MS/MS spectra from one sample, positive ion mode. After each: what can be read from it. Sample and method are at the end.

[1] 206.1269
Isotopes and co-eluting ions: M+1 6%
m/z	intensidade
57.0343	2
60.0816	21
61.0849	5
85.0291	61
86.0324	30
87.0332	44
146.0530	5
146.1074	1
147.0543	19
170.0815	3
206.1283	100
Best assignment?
Precursor loses C3H9N to 147.0543. Elutes at 453 s.

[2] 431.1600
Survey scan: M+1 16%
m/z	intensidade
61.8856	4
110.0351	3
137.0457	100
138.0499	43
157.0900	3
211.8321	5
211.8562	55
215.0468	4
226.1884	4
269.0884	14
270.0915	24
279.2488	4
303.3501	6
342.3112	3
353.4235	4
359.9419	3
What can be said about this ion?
Ion formula probably C16H24N5O9+. What was isolated is the M+1 isotope of that ion. Elutes at 460 s.

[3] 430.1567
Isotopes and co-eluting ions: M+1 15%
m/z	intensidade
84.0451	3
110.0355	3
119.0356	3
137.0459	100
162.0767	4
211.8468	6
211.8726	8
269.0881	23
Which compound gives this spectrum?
Likely formula C16H23N5O9 ([M+H]+, ion C16H24N5O9+). Likely class: Purine nucleosides. Estimated probability 0.76. Elutes at 453 s.
Structure candidates for C16H23N5O9 [M+H]+, most likely first: NC1C(OCC2OC(n3cnc4c(=O)[nH]cnc43)C(O)C2O)OC(CO)C(O)C1O (in silico) 0.10 | NC1C(OC2C(CO)OC(n3cnc4c(=O)[nH]cnc43)C2O)OC(CO)C(O)C1O (in silico) 0.04 | none of these 0.86

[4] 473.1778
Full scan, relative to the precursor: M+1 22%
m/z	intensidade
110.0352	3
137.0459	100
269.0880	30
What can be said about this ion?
Small ions: 137.0459 C5H5N4O+. Elutes at 476 s.

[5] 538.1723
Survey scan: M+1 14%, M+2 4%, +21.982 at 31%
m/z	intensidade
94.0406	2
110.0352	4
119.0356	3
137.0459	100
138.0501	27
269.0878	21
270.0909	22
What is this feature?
Ion formula C20H25N8O10+; adduct and structure open. What was isolated is the M+1 isotope of that ion. Estimated probability 0.94. Elutes at 458 s.

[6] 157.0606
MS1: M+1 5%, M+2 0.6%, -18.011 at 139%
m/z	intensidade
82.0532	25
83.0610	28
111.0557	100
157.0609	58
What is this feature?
[M+H]+ of C6H8N2O3, probably O=C(O)C(O)Cc1c[nH]cn1. Likely class: Azoles. Estimated probability 0.81. Elutes at 493 s.
Structure candidates for C6H8N2O3 [M+H]+, most likely first: O=C(O)C(O)Cc1c[nH]cn1 0.81 | none of these 0.19

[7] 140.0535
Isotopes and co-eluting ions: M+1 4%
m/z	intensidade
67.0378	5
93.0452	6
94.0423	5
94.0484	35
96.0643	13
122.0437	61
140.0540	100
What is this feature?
Precursor loses H2O to 122.0437, CO2 to 96.0643, CH2O2 to 94.0484. Elutes at 488 s.

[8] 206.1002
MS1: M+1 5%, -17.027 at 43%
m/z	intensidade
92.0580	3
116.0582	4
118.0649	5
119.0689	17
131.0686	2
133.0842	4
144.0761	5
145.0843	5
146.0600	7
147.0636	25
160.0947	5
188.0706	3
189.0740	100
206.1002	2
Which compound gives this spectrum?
Reads as magnesium adduct ion (MgC8H17NO2Na+). Estimated probability 0.74. Elutes at 476 s.

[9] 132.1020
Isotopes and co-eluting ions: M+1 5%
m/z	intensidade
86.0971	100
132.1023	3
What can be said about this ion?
Ion formula C6H14NO2+; adduct and structure open. A better scan would help confirm this. Estimated probability 0.97. Elutes at 427 s.

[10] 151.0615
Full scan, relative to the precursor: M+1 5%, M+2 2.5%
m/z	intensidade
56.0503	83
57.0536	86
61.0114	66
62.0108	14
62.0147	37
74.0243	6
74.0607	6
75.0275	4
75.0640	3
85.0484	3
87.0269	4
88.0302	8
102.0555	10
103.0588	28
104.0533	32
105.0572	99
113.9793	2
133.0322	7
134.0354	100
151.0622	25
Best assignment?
Ion formula C5H12NO2S+; adduct and structure open. What was isolated is the M+1 isotope of that ion. Elutes at 479 s.

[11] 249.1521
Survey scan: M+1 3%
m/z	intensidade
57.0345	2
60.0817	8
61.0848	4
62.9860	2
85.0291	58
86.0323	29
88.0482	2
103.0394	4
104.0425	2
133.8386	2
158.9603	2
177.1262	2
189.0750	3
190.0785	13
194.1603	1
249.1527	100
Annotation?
Precursor loses C3H9N to 190.0785. Small ions: 103.0394 C4H7O3+. Elutes at 481 s.

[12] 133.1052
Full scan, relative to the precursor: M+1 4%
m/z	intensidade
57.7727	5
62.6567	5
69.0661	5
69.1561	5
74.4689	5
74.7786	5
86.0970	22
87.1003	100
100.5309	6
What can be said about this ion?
Ion formula C6H14NO2+; adduct and structure open. What was isolated is the M+1 isotope of that ion. Elutes at 434 s.

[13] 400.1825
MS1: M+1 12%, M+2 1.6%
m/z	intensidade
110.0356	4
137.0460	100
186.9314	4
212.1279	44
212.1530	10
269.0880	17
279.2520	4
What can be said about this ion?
Tentative formulas, best first: C16H26N5O7+ (score 0.33, explains 87%). Small ions: 137.0460 C5H5N4O+. Elutes at 443 s.

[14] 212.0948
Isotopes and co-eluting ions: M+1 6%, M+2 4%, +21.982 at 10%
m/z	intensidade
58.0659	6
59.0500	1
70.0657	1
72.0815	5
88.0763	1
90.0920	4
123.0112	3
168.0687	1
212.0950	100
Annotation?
Ion formula C7H18NO4S+; adduct and structure open. Estimated probability 1.00. Elutes at 479 s.
Structure candidates for C7H17NO4S [M+H]+, most likely first: C[N+](C)(CCO)CCCS(=O)(=O)[O-] 0.30 | none of these 0.70

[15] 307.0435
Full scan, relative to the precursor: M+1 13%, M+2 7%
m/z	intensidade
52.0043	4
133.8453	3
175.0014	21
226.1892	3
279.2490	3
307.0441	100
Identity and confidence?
Tentative formulas, best first: C8H12N4O7P+ (score 0.09, explains 38%). Precursor loses C5H8O4 to 175.0014. Elutes at 474 s.

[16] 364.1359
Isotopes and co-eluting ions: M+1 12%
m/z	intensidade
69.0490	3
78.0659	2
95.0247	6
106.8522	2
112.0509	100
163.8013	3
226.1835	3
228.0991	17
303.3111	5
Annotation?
Tentative formulas, best first: C14H18N7O5+ (score 0.64, explains 67%). Top candidate: [M+H]+ of C14H17N7O5. Small ions: 112.0509 C4H6N3O+, 95.0247 C4H3N2O+. Elutes at 426 s.

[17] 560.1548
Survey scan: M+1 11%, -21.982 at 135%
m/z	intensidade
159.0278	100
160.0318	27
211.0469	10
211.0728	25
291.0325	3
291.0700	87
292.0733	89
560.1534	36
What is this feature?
Ion formula probably C20H24N8NaO10+. What was isolated is the M+1 isotope of that ion. Estimated probability 0.81. Elutes at 465 s.

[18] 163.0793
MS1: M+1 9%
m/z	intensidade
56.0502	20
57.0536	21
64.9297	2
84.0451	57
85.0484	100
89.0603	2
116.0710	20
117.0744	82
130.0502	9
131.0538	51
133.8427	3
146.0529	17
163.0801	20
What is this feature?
Ion formula C6H12NO4+; adduct and structure open. What was isolated is the M+1 isotope of that ion. Elutes at 454 s.

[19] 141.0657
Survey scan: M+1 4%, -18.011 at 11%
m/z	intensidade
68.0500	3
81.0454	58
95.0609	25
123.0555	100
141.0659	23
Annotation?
Tentatively imidazole propionate, O=C(O)CCc1c[nH]cn1 (C6H8N2O2, [M+H]+). Likely class: Azoles. Estimated probability 0.53. Elutes at 460 s.
Structure candidates for C6H8N2O2 [M+H]+, most likely first: imidazole propionate, O=C(O)CCc1c[nH]cn1 0.53 | 2-(1,2-dihydropyrazin-2-yl)acetic acid, O=C(O)CC1C=NC=CN1 0.05 | none of these 0.42

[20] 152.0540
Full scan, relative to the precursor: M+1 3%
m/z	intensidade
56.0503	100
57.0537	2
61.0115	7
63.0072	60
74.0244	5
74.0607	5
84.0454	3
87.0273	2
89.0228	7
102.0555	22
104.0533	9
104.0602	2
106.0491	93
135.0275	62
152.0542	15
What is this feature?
Precursor loses NH3 to 135.0275, CH2O2 to 106.0491. Small ions: 102.0555 C4H8NO2+. Elutes at 479 s.

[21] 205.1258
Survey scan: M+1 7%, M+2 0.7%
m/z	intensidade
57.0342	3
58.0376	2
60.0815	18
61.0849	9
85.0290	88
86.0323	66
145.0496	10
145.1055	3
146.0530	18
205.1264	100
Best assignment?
Ion formula C9H18NO4+; adduct and structure open. Likely class: Carboxylic acids and derivatives. What was isolated is the M+1 isotope of that ion. Estimated probability 0.98. Elutes at 450 s.

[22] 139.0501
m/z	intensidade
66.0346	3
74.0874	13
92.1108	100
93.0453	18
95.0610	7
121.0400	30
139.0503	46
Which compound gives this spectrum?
Ion formula C6H7N2O2+; adduct and structure open. Much of the strong signal is not assigned to this ion. The spectrum may be mixed. Elutes at 474 s.

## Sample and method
Species: Mus musculus
Acquired on: Thermo Q Exactive HF hybrid Orbitrap
Health: hyperglycemia-associated retinopathy (phase I ROP model)
Treatment: streptozotocin 50 mg/kg/day i.p. P1-P9
Strain: C57BL/6J
Method: HILIC; SeQuant ZIC-pHILIC (150 x 2.1mm, 5um)
Extract: 80% methanol
Material: Retina
Time: postnatal day 10
Study: Postnatal hyperglycemia alters amino acid profile in retinas
Accession: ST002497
